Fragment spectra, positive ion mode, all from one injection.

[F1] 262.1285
244.116 999
238.945 157
230.139 427
230.103 624 C10H16NO5+ (CH4O lost)
226.108 357 C11H16NO4+ (2 H2O lost)
216.103 241
213.112 309
212.092 384 C10H14NO4+ (CH6O2 lost)
202.123 170
195.102 282
194.082 157 C10H12NO3+ (CH8O3 lost)
184.097 824 C9H14NO3+ (C2H6O3 lost)
177.091 373
166.086 165 C9H12NO2+ (C2H8O4 lost)
152.070 672 C8H10NO2+ (C3H10O4 lost)
148.076 327 C9H10NO+ (C2H10O5 lost)
138.091 195 C8H12NO+ (C3H8O5 lost)
138.055 204 C7H8NO2+ (C4H12O4 lost)
134.060 351 C8H8NO+ (C3H12O5 lost)
133.065 174 C9H9O+ (C2H11NO5 lost)
128.071 153 C6H10NO2+ (C5H10O4 lost)
126.055 190 C6H8NO2+ (C5H12O4 lost)
125.060 162 C7H9O2+ (C4H11NO4 lost)
124.076 350 C7H10NO+ (C4H10O5 lost)
123.081 250 C8H11O+ (C3H9NO5 lost)
121.102 158 C9H13+ (C2H7NO6 lost)
114.091 153 C6H12NO+ (C5H8O5 lost)
112.075 223 C6H10NO+ (C5H10O5 lost)
111.044 174 C6H7O2+ (C5H13NO4 lost)
110.060 171 C6H8NO+ (C5H12O5 lost)
107.086 189 C8H11+ (C3H9NO6 lost)
99.044 227 C5H7O2+ (C6H13NO4 lost)
97.065 158 C6H9O+ (C5H11NO5 lost)
90.977 367
84.045 213 C4H6NO+ (C7H14O5 lost)
82.065 207 C5H8N+ (C6H12O6 lost)
Call: The ion is C11H20NO6+. A better scan would help confirm this. RT = 1.1 min

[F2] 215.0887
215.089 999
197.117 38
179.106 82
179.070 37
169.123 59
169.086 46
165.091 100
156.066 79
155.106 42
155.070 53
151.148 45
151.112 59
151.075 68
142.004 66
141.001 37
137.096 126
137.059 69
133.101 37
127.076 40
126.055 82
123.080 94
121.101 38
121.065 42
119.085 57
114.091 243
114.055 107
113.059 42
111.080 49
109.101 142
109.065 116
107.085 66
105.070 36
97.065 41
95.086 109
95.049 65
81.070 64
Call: Best ion formula, uncertain: C8H16NaO5+. A better scan would help confirm this. RT = 1.1 min

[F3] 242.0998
242.100 999 precursor
210.112 47
210.073 14 C8H13NNaO4+ (CH4O lost)
207.103 13
201.073 142 C7H14NaO5+ (C2H3N lost)
182.117 28
165.091 13
164.151 12
124.084 19
114.091 35 C6H12NO+ (C3H5NaO4 lost)
113.060 18 C6H9O2+ (C3H8NNaO3 lost)
111.044 20 C6H7O2+ (C3H10NNaO3 lost)
99.044 14 C5H7O2+ (C4H10NNaO3 lost)
97.065 20 C6H9O+ (C3H8NNaO4 lost)
96.081 24 C6H10N+ (C3H7NaO5 lost)
95.049 14 C6H7O+ (C3H10NNaO4 lost)
Call: Best ion formula, uncertain: C9H17NNaO5+. A better scan would help confirm this. RT = 1.1 min

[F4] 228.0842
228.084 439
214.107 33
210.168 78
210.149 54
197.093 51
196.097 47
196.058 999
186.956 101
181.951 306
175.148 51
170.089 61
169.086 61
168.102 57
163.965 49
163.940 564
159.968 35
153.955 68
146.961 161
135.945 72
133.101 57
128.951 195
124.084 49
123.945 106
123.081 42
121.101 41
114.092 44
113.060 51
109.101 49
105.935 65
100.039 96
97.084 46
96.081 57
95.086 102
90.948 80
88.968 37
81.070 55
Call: Best ion formula, uncertain: C8H15NNaO5+. RT = 1.4 min

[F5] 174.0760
174.077 80 precursor
156.065 59 C7H10NO3+ (H2O lost)
142.050 360 C6H8NO3+ (CH4O lost)
139.039 33
132.066 999 C5H10NO3+ (C2H2O lost)
128.071 53 C6H10NO2+ (CH2O2 lost)
118.050 41 C4H8NO3+ (C3H4O lost)
114.055 94 C5H8NO2+ (C2H4O2 lost)
100.039 456 C4H6NO2+ (C3H6O2 lost)
96.044 67 C5H6NO+ (C2H6O3 lost)
86.060 30
Call: Likely formula C7H11NO4 ([M+H]+, ion C7H12NO4+). RT = 1.5 min

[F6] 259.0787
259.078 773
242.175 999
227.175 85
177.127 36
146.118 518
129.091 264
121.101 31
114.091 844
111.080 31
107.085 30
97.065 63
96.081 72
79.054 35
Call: By mass alone: 129.091 C7H13O2+, 97.065 C6H9O+, 96.081 C6H10N+. No confident formula. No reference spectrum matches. RT = 1.5 min

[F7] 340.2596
340.260 847 precursor
323.123 74
323.085 34
322.249 999 C18H32N3O2+ (H2O lost)
322.136 32
322.096 30
294.096 40
227.175 301 C12H23N2O2+ (C6H11NO lost)
226.192 76 C12H24N3O+ (C6H10O2 lost)
209.165 540 C12H21N2O+ (C6H13NO2 lost)
114.091 349 C6H12NO+
113.107 162 C6H13N2+
97.065 39
96.081 278 C6H10N+
Call: Likely O=C1CCCCCNC(=O)CCCCCNC(=O)CCCCCN1 (C18H33N3O3, [M+H]+). Likely class: Lactams. RT = 1.5 min.
Possible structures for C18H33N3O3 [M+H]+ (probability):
- O=C1CCCCCNC(=O)CCCCCNC(=O)CCCCCN1 (0.74)
- other (0.26)

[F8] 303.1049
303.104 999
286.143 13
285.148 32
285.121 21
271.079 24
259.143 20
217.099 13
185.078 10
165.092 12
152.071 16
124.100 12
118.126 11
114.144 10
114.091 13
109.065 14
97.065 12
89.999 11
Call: Best ion formula, uncertain: C11H20NaO8+. A better scan would help confirm this. RT = 1.9 min

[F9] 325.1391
325.140 999 precursor
308.113 144 C15H18NO6+ (NH3 lost)
307.129 381 C15H19N2O5+ (H2O lost)
307.090 84
290.102 48 C15H16NO5+ (H2O + NH3 lost)
289.119 239 C15H17N2O4+ (2 H2O lost)
280.119 119
279.134 92 C14H19N2O4+ (CH2O2 lost)
279.098 75 C13H15N2O5+ (C2H6O lost)
263.138 51
262.109 83
261.122 63
247.105 69
237.089 186
218.118 104 C13H16NO2+ (C2H5NO4 lost)
218.081 52 C12H12NO3+ (C3H9NO3 lost)
216.104 43
209.093 45 C10H13N2O3+ (C5H8O3 lost)
201.091 56 C13H13O2+ (C2H8N2O4 lost)
187.112 47 C13H15O+ (C2H6N2O5 lost)
180.103 50 C10H14NO2+ (C5H7NO4 lost)
173.096 56 C12H13O+ (C3H8N2O5 lost)
168.066 95 C8H10NO3+ (C7H11NO3 lost)
163.075 46 C10H11O2+ (C5H10N2O4 lost)
162.092 42 C10H12NO+ (C5H9NO5 lost)
147.117 47 C11H15+ (C4H6N2O6 lost)
147.081 42 C10H11O+ (C5H10N2O5 lost)
140.070 64 C7H10NO2+ (C8H11NO4 lost)
138.055 58 C7H8NO2+ (C8H13NO4 lost)
135.080 44 C9H11O+ (C6H10N2O5 lost)
133.101 55 C10H13+ (C5H8N2O6 lost)
124.076 68 C7H10NO+
123.080 48 C8H11O+
121.065 57 C8H9O+
107.085 51 C8H11+
97.065 55 C6H9O+
Call: Likely formula C15H20N2O6 ([M+H]+, ion C15H21N2O6+). RT = 2.0 min

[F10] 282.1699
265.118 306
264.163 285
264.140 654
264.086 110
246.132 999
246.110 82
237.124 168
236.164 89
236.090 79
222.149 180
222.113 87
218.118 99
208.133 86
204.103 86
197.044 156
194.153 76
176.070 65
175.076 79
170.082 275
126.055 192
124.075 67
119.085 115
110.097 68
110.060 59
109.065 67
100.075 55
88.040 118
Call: Mass differences fit C2H4O2 to 222.149. By mass alone: 170.082 C8H12NO3+, 126.055 C6H8NO2+, 110.097 C7H12N+, 110.060 C6H8NO+, 109.065 C7H9O+, 88.040 C3H6NO2+. No confident formula. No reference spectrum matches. RT = 2.1 min

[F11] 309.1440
309.145 999 precursor
292.120 25
292.083 20
291.134 180 C15H19N2O4+ (H2O lost)
291.097 99
273.121 25
265.119 20 C13H17N2O4+ (C2H4O lost)
264.123 19 C14H18NO4+ (CH3NO lost)
264.086 21 C13H14NO5+ (C2H7N lost)
263.138 37
263.102 40 C13H15N2O4+ (C2H6O lost)
248.128 28 C14H18NO3+ (CH3NO2 lost)
248.091 27
247.144 24 C14H19N2O2+ (CH2O3 lost)
247.109 20 C13H15N2O3+ (C2H6O2 lost)
246.113 28 C14H16NO3+ (CH5NO2 lost)
246.076 28 C13H12NO4+ (C2H9NO lost)
245.129 20 C14H17N2O2+ (CH2O2 + H2O lost)
232.118 21 C10H18NO5+ (C5H3N lost)
220.097 19 C12H14NO3+ (C3H7NO2 lost)
203.106 21 C13H15O2+ (C2H6N2O3 lost)
173.096 21 C12H13O+ (C3H8N2O4 lost)
168.065 43 C8H10NO3+ (C7H11NO2 lost)
161.096 25 C11H13O+ (C4H8N2O4 lost)
147.117 21 C11H15+ (C4H6N2O5 lost)
147.081 24 C10H11O+ (C5H10N2O4 lost)
140.070 24 C7H10NO2+ (C8H11NO3 lost)
138.091 19 C8H12NO+ (C7H9NO4 lost)
137.096 20 C9H13O+ (C6H8N2O4 lost)
133.101 24 C10H13+ (C5H8N2O5 lost)
124.112 41 C8H14N+ (C7H7NO5 lost)
124.076 29 C7H10NO+ (C8H11NO4 lost)
123.081 36 C8H11O+ (C7H10N2O4 lost)
119.085 23 C9H11+ (C6H10N2O5 lost)
111.081 21 C7H11O+ (C8H10N2O4 lost)
109.065 35 C7H9O+
Call: Best ion formula, uncertain: C15H21N2O5+. RT = 2.1 min

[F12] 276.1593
276.160 999 precursor
258.150 25
258.112 10
258.075 8
248.127 10 C14H18NO3+ (C2H4 lost)
244.118 9
232.134 20 C14H18NO2+ (C2H4O lost)
231.114 8
230.155 15
230.119 13
212.108 7
202.086 8 C12H12NO2+ (C4H10O lost)
198.113 9 C10H16NO3+ (C6H6 lost)
181.087 8 C10H13O3+ (C6H9N lost)
148.075 10 C9H10NO+ (C7H12O2 lost)
142.086 7 C7H12NO2+ (C9H10O lost)
140.071 8 C7H10NO2+ (C9H12O lost)
115.076 8 C6H11O2+ (C10H11NO lost)
110.060 10 C6H8NO+ (C10H14O2 lost)
105.002 6
99.044 6 C5H7O2+ (C11H15NO lost)
98.060 13 C5H8NO+ (C11H14O2 lost)
97.065 6 C6H9O+ (C10H13NO2 lost)
95.049 11 C6H7O+ (C10H15NO2 lost)
86.035 6
84.081 7 C5H10N+ (C11H12O3 lost)
Call: Likely formula C16H21NO3 ([M+H]+, ion C16H22NO3+). RT = 2.1 min

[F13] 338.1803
321.144 211
321.106 275
320.190 86
320.157 200
320.118 440
320.078 93
306.154 999 C13H24NO7+ (CH4O lost)
302.141 98
302.104 120
293.113 223
292.121 221
288.144 244 C13H22NO6+ (CH6O2 lost)
275.104 99
232.135 101
224.092 96 C11H14NO4+ (C3H14O4 lost)
204.065 92
188.108 87 C12H14NO+ (C2H14O7 lost)
178.085 106
168.065 87 C8H10NO3+ (C6H18O5 lost)
164.071 88 C9H10NO2+ (C5H18O6 lost)
160.097 152 C7H14NO3+ (C7H14O5 lost)
146.081 130 C6H12NO3+ (C8H16O5 lost)
142.086 197 C7H12NO2+ (C7H16O6 lost)
130.086 803 C6H12NO2+
124.076 119 C7H10NO+
114.092 81 C6H12NO+
112.076 122 C6H10NO+
111.044 80 C6H7O2+
110.060 146 C6H8NO+
100.076 87 C5H10NO+
99.044 91 C5H7O2+
98.060 270 C5H8NO+
88.076 91 C4H10NO+
87.044 279 C4H7O2+
85.028 107 C4H5O2+
84.045 89 C4H6NO+
Call: Likely formula C14H27NO8 ([M+H]+, ion C14H28NO8+). Likely class: Organooxygen compounds. A better scan would help confirm this. RT = 2.2 min

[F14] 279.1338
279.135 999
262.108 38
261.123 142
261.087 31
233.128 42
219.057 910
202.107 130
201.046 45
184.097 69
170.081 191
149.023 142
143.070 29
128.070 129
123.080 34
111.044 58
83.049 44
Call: The ion is C14H19N2O4+. A better scan would help confirm this. RT = 2.3 min

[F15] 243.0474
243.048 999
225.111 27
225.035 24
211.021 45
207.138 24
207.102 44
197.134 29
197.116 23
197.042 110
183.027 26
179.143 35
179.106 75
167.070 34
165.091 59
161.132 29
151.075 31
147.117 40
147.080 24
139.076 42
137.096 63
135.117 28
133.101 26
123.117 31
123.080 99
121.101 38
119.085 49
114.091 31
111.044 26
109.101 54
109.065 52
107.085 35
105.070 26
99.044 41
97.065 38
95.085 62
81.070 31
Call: Mass differences fit CH4O to 211.021, CH2O2 to 197.042, C2H4O2 to 183.027. By mass alone: 111.044 C6H7O2+, 105.070 C8H9+, 99.044 C5H7O2+. No confident formula. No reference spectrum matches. RT = 2.3 min

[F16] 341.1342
341.135 999 precursor
324.145 192
324.109 589 C15H18NO7+ (NH3 lost)
323.252 456
323.161 254
323.122 996
323.083 129
309.110 137
306.098 310
305.108 325
296.113 348 C14H18NO6+ (CH3NO lost)
295.126 319
287.092 147
281.112 215
278.102 143 C14H16NO5+ (CH5NO2 lost)
277.116 289
259.096 217
249.112 138 C14H17O4+ (CH4N2O3 lost)
234.112 201 C13H16NO3+ (C2H5NO4 lost)
231.101 198 C14H15O3+ (CH6N2O4 lost)
217.086 137 C13H13O3+ (C2H8N2O4 lost)
215.106 172 C14H15O2+ (CH6N2O5 lost)
213.091 192 C14H13O2+ (CH8N2O5 lost)
189.089 167
177.091 137 C11H13O2+ (C4H8N2O5 lost)
173.095 134 C12H13O+ (C3H8N2O6 lost)
169.102 151 C13H13+ (C2H8N2O7 lost)
152.071 150 C8H10NO2+ (C7H11NO5 lost)
147.081 168 C10H11O+ (C5H10N2O6 lost)
145.101 131 C11H13+ (C4H8N2O7 lost)
135.081 183 C9H11O+
124.076 186 C7H10NO+
123.080 160 C8H11O+
114.091 300 C6H12NO+
109.065 128 C7H9O+
96.081 142 C6H10N+
Call: Best ion formula, uncertain: C15H21N2O7+. RT = 2.3 min

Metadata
Source given for the study: environmental samples
Mass spectrometer: Q Exactive
Method: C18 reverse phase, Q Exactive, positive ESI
Extract: solid phase extraction (PPL), methanol
Material: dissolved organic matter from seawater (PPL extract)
Title: Lab ETNP 2017 and 2018
Keywords: DOM, marine metabolomes
Accession: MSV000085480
